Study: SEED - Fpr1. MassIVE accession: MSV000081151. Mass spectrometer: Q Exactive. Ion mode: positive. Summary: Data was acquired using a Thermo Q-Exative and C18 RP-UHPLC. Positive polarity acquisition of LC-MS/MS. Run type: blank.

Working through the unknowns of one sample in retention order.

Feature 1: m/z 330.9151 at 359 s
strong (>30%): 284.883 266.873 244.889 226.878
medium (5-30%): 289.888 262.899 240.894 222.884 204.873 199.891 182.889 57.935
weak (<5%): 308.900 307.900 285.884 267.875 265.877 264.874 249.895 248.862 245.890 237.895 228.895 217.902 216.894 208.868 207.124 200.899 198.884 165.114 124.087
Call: Reads as inorganic or metal-containing ion.

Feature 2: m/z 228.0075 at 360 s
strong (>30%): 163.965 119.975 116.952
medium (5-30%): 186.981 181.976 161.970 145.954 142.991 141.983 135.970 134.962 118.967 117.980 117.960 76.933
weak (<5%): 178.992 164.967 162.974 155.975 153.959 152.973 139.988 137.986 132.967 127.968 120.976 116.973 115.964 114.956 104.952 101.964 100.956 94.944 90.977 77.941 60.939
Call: Reads as inorganic or metal-containing ion.

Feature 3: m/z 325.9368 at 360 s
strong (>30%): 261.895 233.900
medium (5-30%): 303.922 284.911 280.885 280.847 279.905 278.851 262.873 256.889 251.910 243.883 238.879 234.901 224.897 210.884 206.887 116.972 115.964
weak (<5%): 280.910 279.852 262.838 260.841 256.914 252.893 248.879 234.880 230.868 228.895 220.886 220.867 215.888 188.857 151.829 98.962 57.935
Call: Reads as inorganic or metal-containing ion.

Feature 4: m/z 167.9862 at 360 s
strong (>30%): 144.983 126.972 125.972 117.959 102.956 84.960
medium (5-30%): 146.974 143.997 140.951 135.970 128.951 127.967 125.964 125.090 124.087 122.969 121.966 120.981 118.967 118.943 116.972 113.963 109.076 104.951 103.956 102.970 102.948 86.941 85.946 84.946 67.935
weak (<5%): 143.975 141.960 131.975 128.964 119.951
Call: Reads as inorganic or metal-containing ion.

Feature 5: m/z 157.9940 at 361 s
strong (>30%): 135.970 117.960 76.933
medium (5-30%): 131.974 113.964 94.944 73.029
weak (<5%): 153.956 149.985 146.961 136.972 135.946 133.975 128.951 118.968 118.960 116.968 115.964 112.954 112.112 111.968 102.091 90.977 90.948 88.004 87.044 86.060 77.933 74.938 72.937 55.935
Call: Reads as inorganic or metal-containing ion.

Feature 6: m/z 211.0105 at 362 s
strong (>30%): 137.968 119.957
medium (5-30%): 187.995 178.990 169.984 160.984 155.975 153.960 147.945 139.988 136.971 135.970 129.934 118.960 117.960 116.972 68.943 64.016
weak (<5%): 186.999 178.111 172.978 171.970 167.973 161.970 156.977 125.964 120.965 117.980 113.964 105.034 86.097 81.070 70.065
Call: Reads as inorganic or metal-containing ion.

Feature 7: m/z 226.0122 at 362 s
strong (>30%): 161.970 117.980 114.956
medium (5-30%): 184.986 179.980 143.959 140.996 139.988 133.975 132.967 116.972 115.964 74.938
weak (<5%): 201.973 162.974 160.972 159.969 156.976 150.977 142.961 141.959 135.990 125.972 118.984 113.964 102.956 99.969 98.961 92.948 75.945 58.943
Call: Reads as inorganic or metal-containing ion.

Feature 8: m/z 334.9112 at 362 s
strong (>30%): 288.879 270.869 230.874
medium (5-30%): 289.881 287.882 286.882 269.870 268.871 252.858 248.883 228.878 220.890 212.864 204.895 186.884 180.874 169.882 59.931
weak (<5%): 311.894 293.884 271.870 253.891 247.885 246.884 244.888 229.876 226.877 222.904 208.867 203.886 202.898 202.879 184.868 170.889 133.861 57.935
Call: Reads as inorganic or metal-containing ion.

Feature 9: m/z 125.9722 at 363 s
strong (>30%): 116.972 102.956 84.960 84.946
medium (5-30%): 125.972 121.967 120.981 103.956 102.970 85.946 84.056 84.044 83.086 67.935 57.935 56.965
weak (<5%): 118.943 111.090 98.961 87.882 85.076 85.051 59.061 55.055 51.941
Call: Reads as inorganic or metal-containing ion.

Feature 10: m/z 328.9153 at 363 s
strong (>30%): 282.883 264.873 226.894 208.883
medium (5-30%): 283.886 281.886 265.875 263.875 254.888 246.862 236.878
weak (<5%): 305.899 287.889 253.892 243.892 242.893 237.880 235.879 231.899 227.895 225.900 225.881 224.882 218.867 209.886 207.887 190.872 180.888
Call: Reads as inorganic or metal-containing ion.

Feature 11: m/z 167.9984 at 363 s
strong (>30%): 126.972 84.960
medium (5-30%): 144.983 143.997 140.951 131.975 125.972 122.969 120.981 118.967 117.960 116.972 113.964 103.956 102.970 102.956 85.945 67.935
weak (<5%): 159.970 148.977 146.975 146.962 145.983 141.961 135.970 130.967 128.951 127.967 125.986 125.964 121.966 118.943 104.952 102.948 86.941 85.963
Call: Reads as inorganic or metal-containing ion.

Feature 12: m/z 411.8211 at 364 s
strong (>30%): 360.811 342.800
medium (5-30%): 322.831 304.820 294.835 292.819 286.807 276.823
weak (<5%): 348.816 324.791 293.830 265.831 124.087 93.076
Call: Reads as inorganic or metal-containing ion.

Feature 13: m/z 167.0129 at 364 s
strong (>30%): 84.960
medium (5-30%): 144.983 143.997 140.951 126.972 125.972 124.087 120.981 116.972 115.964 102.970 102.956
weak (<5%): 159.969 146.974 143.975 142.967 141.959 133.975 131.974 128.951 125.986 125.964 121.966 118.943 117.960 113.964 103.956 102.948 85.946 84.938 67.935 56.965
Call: Reads as inorganic or metal-containing ion.

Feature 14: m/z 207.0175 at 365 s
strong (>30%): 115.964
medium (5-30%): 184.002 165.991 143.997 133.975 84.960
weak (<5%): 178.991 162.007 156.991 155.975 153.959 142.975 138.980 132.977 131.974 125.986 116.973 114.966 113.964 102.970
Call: Reads as inorganic or metal-containing ion.

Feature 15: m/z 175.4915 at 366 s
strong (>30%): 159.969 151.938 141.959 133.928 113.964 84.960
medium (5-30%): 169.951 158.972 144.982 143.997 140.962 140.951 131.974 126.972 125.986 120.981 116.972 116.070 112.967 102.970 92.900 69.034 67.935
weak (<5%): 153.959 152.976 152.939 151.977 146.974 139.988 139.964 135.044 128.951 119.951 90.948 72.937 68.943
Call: Reads as inorganic or metal-containing ion.

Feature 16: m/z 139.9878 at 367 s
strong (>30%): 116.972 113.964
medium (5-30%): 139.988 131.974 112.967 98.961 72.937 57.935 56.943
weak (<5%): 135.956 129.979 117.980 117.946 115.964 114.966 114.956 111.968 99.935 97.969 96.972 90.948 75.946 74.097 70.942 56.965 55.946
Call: Reads as inorganic or metal-containing ion.
